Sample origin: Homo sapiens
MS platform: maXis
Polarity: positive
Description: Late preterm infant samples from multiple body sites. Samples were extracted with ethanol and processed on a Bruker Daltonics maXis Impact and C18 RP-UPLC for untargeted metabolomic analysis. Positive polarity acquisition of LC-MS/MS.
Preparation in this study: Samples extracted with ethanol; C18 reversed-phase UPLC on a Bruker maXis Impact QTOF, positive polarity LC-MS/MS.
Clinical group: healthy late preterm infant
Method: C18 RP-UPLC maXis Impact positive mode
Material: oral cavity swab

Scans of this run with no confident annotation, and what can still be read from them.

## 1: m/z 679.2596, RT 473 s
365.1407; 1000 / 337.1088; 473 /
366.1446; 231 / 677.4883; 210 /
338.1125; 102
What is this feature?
Tentative formulas, best first: C33H43O15+ 0.34. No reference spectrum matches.

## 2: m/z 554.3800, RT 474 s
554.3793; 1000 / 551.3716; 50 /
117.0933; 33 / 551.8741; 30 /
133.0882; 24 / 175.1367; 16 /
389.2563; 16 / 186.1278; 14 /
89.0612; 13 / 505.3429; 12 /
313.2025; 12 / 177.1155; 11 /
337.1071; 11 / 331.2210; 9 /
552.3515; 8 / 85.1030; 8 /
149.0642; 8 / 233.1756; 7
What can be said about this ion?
Small ions: 89.0612 C4H9O2+, 85.1030 C6H13+. Commonly read as 89.0612 (polyethylene glycol unit), though other structures fit. Formula: undetermined. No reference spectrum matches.

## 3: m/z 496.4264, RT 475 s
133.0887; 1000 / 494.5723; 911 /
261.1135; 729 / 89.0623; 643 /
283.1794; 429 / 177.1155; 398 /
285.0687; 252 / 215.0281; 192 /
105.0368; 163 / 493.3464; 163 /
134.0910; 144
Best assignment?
Tentative composition C26H58NO7+. This scan alone may not settle the call. Some main peaks are unassigned, so the spectrum may be mixed.
